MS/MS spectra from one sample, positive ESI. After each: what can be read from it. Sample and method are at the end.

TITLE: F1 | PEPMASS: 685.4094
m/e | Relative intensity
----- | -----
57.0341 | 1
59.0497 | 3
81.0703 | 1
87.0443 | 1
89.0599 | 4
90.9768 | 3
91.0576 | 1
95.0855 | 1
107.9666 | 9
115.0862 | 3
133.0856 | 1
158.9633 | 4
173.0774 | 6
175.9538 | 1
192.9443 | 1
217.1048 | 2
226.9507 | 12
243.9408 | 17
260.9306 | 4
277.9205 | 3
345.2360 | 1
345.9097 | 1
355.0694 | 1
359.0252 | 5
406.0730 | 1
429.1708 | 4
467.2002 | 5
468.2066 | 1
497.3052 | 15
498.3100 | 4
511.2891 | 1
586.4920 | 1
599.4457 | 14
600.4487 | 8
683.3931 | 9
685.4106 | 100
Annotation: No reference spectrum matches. Formula: undetermined. Fragments with one fitting formula: 115.0862 C5H11N2O+, 95.0855 C7H11+, 89.0599 C4H9O2+, 87.0443 C4H7O2+, 81.0703 C6H9+, 59.0497 C3H7O+, 57.0341 C3H5O+. Retention 1198 s.

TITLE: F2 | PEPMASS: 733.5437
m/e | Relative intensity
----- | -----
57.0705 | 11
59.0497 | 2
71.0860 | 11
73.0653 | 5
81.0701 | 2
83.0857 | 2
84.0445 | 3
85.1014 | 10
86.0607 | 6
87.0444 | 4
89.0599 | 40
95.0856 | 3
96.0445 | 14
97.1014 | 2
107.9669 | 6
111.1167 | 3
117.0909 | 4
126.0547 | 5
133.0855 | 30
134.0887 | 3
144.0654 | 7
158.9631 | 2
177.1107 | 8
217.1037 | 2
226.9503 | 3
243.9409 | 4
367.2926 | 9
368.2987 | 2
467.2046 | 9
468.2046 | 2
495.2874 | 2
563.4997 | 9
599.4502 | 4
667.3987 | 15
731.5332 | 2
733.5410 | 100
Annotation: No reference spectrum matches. Formula: undetermined. Fragments with one fitting formula: 144.0654 C6H10NO3+, 111.1167 C8H15+, 96.0445 C5H6NO+, 95.0856 C7H11+, 89.0599 C4H9O2+, 87.0444 C4H7O2+, 86.0607 C4H8NO+, 85.1014 C6H13+, 84.0445 C4H6NO+, 73.0653 C4H9O+, 71.0860 C5H11+, 57.0705 C4H9+. Retention 1198 s.

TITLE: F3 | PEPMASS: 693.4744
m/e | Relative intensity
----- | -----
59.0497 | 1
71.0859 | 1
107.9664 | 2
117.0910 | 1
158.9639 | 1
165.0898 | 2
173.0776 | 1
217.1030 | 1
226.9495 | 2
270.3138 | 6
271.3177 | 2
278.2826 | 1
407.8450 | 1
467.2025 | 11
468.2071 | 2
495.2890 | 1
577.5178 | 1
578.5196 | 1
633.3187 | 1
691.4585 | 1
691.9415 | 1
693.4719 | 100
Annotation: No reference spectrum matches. Formula: undetermined. Fragments with one fitting formula: 71.0859 C5H11+, 59.0497 C3H7O+. Retention 1203 s.

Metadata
Organism: Nostoc punctiforme
Acquired on: Q Exactive
Preparation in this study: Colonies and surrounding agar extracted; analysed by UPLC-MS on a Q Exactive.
Strain: ATCC 29133 (PCC 73102)
Extract: colony and surrounding agar
Genotype: wild type
Project: Nostoc punctiforme ATCC 29133
MassIVE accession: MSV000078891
